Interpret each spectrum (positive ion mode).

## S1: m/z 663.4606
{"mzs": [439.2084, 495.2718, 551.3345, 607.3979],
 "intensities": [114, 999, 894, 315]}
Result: Likely Tris(2,4-di-tert-butylphenyl)phosphate, CC(C)(C)c1ccc(OP(=O)(Oc2ccc(C(C)(C)C)cc2C(C)(C)C)Oc2ccc(C(C)(C)C)cc2C(C)(C)C)c(C(C)(C)C)c1 (C42H63O4P, [M+H]+). Likely class: Organic phosphoric acids and derivatives. Estimated probability 0.80. tR 3586 s.
Chance of each structure for C42H63O4P [M+H]+: Tris(2,4-di-tert-butylphenyl)phosphate, CC(C)(C)c1ccc(OP(=O)(Oc2ccc(C(C)(C)C)cc2C(C)(C)C)Oc2ccc(C(C)(C)C)cc2C(C)(C)C)c(C(C)(C)C)c1 (0.80); tris(3,5-ditert-butylphenyl) phosphate, CC(C)(C)c1cc(OP(=O)(Oc2cc(C(C)(C)C)cc(C(C)(C)C)c2)Oc2cc(C(C)(C)C)cc(C(C)(C)C)c2)cc(C(C)(C)C)c1 (0.04); not listed (0.16)
Annotated peaks: m/z 439.2084 C26H32O4P+; m/z 495.2718 C30H40O4P+; m/z 551.3345 C34H48O4P+; m/z 607.3979 C38H56O4P+ loss of C4H8

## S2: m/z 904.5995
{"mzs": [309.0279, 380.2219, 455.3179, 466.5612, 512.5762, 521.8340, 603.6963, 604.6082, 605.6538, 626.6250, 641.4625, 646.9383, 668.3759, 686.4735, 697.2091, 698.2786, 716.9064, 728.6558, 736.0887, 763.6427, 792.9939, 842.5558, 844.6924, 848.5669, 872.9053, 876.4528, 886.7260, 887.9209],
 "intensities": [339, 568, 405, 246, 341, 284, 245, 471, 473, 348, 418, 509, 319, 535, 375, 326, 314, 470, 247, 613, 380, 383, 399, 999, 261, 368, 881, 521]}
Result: Tentative composition C47H87NO13P+. tR 3588 s.

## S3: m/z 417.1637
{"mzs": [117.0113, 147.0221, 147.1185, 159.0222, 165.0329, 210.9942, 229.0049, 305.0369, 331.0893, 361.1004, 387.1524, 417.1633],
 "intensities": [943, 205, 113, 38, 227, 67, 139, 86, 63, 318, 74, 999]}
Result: Tentatively CC(C)(C)c1ccc(OP2OCC3(COP(O)OC3)CO2)c(C(C)(C)C)c1 or a related isomer (C19H30O6P2, [M+H]+). Estimated probability 0.52. tR 3595 s.
Chance of each structure for C19H30O6P2 [M+H]+: CC(C)(C)c1ccc(OP2OCC3(COP(O)OC3)CO2)c(C(C)(C)C)c1 (0.35); CC(C)(C)c1cccc(C(C)(C)C)c1OP1OCC2(COP(O)OC2)CO1 (in silico) (0.03); not listed (0.62)
Annotated peaks: m/z 147.0221 C5H8O3P+; m/z 147.1185 C11H15+; m/z 159.0222 C6H8O3P+; m/z 210.9942 C5H9O5P2+; m/z 305.0369 C11H15O6P2+; m/z 331.0893 C14H21O5P2+ loss of C5H10O; m/z 361.1004 C15H23O6P2+ loss of C4H8; m/z 387.1524 C18H29O5P2+ loss of CH2O; m/z 417.1633 C19H31O6P2+ (precursor)

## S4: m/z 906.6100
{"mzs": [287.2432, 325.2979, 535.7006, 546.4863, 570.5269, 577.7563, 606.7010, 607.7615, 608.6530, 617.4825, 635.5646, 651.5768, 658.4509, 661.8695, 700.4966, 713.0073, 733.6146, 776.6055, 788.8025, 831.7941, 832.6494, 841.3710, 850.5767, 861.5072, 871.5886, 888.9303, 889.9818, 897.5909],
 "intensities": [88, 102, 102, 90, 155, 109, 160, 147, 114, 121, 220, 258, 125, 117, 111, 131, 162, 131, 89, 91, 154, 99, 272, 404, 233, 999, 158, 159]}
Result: Tentative composition C47H87NO13P+. What was isolated is the M+2 isotope of that ion. tR 3599 s.

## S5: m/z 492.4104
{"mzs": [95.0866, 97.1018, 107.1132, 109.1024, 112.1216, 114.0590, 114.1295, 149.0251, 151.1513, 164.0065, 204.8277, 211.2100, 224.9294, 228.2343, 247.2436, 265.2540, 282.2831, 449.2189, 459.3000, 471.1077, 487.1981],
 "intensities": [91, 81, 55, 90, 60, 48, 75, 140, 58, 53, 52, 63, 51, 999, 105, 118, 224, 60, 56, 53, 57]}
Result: Tentative composition C30H54NO4+. This scan alone may not settle the call. Estimated probability 0.76. tR 3600 s.
Annotated peaks: m/z 95.0866 C7H11+; m/z 97.1018 C7H13+; m/z 109.1024 C8H13+; m/z 149.0251 C8H5O3+; m/z 151.1513 C11H19+; m/z 211.2100 C14H27O+; m/z 228.2343 C14H30NO+; m/z 247.2436 C18H31+; m/z 265.2540 C18H33O+; m/z 282.2831 C18H36NO+

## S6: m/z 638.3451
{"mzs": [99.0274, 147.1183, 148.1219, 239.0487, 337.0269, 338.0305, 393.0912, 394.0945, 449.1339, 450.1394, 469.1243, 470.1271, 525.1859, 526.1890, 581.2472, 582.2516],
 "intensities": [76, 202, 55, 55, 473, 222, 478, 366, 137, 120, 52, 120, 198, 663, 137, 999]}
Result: Tentative composition C33H54NO7P2+. This ion alone may not settle the call. Some main peaks are unassigned, so the spectrum may be mixed. tR 3602 s.

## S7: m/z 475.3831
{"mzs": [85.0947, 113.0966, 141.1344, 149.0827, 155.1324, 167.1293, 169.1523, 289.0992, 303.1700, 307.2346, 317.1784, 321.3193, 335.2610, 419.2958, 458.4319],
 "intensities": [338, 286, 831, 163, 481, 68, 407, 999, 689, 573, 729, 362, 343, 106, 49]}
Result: Ion formula C30H51O4+; adduct and structure open. This scan alone may not settle the call. Some main peaks are unassigned, so the spectrum may be mixed. tR 3620 s.

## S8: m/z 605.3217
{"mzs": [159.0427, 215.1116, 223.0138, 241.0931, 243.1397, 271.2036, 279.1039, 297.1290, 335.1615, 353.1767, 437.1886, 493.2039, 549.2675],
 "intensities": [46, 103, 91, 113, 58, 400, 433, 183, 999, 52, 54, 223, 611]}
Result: Likely Bis (2,4-di-tert-butylphenyl) pentaerythritol diphosphite, CC(C)(C)c1ccc(OP2OCC3(CO2)COP(Oc2ccc(C(C)(C)C)cc2C(C)(C)C)OC3)c(C(C)(C)C)c1 (C33H50O6P2, [M+H]+). Likely class: Benzene and substituted derivatives. This scan alone may not settle the call. Estimated probability 0.73. tR 3626 s.
Chance of each structure for C33H50O6P2 [M+H]+: Bis (2,4-di-tert-butylphenyl) pentaerythritol diphosphite, CC(C)(C)c1ccc(OP2OCC3(CO2)COP(Oc2ccc(C(C)(C)C)cc2C(C)(C)C)OC3)c(C(C)(C)C)c1 (0.73); not listed (0.27)

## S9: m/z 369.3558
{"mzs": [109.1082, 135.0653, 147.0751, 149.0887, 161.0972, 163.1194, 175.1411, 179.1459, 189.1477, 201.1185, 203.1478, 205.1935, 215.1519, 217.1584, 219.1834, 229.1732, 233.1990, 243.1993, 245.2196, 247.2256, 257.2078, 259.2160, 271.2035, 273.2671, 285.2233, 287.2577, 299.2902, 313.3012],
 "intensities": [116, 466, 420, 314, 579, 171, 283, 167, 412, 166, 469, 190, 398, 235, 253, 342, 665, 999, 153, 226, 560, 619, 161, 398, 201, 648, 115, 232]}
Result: Ion formula C27H45+; adduct and structure open. This scan alone may not settle the call. Some main peaks are unassigned, so the spectrum may be mixed. tR 3638 s.

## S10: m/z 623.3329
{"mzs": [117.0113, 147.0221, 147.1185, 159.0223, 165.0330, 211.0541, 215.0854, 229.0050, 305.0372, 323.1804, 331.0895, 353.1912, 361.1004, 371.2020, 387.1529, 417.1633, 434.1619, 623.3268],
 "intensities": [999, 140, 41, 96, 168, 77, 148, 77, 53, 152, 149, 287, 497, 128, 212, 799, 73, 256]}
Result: Tentative composition C33H53O7P2+. This ion alone may not settle the call. Estimated probability 0.65. tR 3642 s.
Annotated peaks: m/z 147.0221 C5H8O3P+; m/z 147.1185 C11H15+; m/z 159.0223 C6H8O3P+; m/z 165.0330 C5H10O4P+; m/z 211.0541 C10H12O3P+; m/z 215.0854 C10H16O3P+; m/z 353.1912 C19H30O4P+; m/z 361.1004 C15H23O6P2+; m/z 387.1529 C18H29O5P2+; m/z 417.1633 C19H31O6P2+; m/z 623.3268 C33H53O7P2+ (precursor)

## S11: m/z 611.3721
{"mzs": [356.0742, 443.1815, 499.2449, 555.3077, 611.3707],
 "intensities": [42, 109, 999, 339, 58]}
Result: Tentative composition C40H52O3P+. Likely class: Benzene and substituted derivatives. Estimated probability 0.66. tR 3642 s.
Chance of each structure for C40H51O3P [M+H]+: CC(C)(C)c1ccc(OP(Oc2ccc(-c3ccccc3)cc2)Oc2ccc(C(C)(C)C)cc2C(C)(C)C)c(C(C)(C)C)c1 (in silico) (0.10); not listed (0.90)
Annotated peaks: m/z 443.1815 C28H28O3P+; m/z 499.2449 C32H36O3P+; m/z 555.3077 C36H44O3P+ loss of C4H8; m/z 611.3707 C40H52O3P+ (precursor)

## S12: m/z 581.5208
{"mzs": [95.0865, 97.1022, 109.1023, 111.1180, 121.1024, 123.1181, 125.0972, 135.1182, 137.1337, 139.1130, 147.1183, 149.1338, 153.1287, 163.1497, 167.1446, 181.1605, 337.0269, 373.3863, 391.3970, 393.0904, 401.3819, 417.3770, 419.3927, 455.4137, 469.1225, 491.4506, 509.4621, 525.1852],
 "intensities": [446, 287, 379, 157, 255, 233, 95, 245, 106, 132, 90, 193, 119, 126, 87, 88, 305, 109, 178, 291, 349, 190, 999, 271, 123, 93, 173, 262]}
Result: Tentative composition C36H69O5+. Estimated probability 0.65. tR 3644 s.
Annotated peaks: m/z 95.0865 C7H11+; m/z 97.1022 C7H13+; m/z 109.1023 C8H13+; m/z 111.1180 C8H15+; m/z 121.1024 C9H13+; m/z 123.1181 C9H15+; m/z 125.0972 C8H13O+; m/z 135.1182 C10H15+; m/z 137.1337 C10H17+; m/z 139.1130 C9H15O+; m/z 147.1183 C11H15+; m/z 149.1338 C11H17+; m/z 153.1287 C10H17O+; m/z 163.1497 C12H19+; m/z 167.1446 C11H19O+; m/z 181.1605 C12H21O+; m/z 373.3863 C27H49+; m/z 391.3970 C27H51O+; m/z 419.3927 C28H51O2+; m/z 455.4137 C28H55O4+; m/z 491.4506 C32H59O3+ loss of C4H10O2; m/z 509.4621 C32H61O4+ loss of C4H8O

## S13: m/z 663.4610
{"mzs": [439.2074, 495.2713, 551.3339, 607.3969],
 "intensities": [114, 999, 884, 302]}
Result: Likely Tris(2,4-di-tert-butylphenyl)phosphate, CC(C)(C)c1ccc(OP(=O)(Oc2ccc(C(C)(C)C)cc2C(C)(C)C)Oc2ccc(C(C)(C)C)cc2C(C)(C)C)c(C(C)(C)C)c1 (C42H63O4P, [M+H]+). Likely class: Organic phosphoric acids and derivatives. Estimated probability 0.80. tR 3647 s.
Chance of each structure for C42H63O4P [M+H]+: Tris(2,4-di-tert-butylphenyl)phosphate, CC(C)(C)c1ccc(OP(=O)(Oc2ccc(C(C)(C)C)cc2C(C)(C)C)Oc2ccc(C(C)(C)C)cc2C(C)(C)C)c(C(C)(C)C)c1 (0.80); tris(3,5-ditert-butylphenyl) phosphate, CC(C)(C)c1cc(OP(=O)(Oc2cc(C(C)(C)C)cc(C(C)(C)C)c2)Oc2cc(C(C)(C)C)cc(C(C)(C)C)c2)cc(C(C)(C)C)c1 (0.04); not listed (0.16)
Annotated peaks: m/z 439.2074 C26H32O4P+; m/z 495.2713 C30H40O4P+; m/z 551.3339 C34H48O4P+; m/z 607.3969 C38H56O4P+ loss of C4H8

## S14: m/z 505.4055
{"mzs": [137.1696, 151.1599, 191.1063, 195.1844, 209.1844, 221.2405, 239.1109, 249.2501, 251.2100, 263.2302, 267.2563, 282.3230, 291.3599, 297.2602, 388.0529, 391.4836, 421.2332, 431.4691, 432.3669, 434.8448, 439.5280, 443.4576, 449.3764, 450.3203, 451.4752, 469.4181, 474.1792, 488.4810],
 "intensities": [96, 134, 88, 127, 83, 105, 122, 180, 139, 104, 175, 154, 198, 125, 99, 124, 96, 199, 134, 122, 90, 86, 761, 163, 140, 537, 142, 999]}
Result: Tentative composition C30H53N2O4+. This scan alone may not settle the call. tR 3654 s.

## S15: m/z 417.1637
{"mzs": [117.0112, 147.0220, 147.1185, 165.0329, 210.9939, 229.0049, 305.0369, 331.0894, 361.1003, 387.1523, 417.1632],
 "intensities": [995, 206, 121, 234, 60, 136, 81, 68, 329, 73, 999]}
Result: Tentatively CC(C)(C)c1ccc(OP2OCC3(COP(O)OC3)CO2)c(C(C)(C)C)c1 or a related isomer (C19H30O6P2, [M+H]+). Estimated probability 0.52. tR 3659 s.
Chance of each structure for C19H30O6P2 [M+H]+: CC(C)(C)c1ccc(OP2OCC3(COP(O)OC3)CO2)c(C(C)(C)C)c1 (0.35); CC(C)(C)c1cccc(C(C)(C)C)c1OP1OCC2(COP(O)OC2)CO1 (in silico) (0.03); not listed (0.62)
Annotated peaks: m/z 147.0220 C5H8O3P+; m/z 147.1185 C11H15+; m/z 210.9939 C5H9O5P2+; m/z 305.0369 C11H15O6P2+; m/z 331.0894 C14H21O5P2+ loss of C5H10O; m/z 361.1003 C15H23O6P2+ loss of C4H8; m/z 387.1523 C18H29O5P2+ loss of CH2O; m/z 417.1632 C19H31O6P2+ (precursor)

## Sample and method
Organism or sample type: Mus musculus
Mass spectrometer: LTQ Orbitrap Velos
Preparation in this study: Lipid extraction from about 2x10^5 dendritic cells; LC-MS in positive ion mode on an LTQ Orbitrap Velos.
Material: dendritic cells
Treatment: untreated
Time: 0 h
Method: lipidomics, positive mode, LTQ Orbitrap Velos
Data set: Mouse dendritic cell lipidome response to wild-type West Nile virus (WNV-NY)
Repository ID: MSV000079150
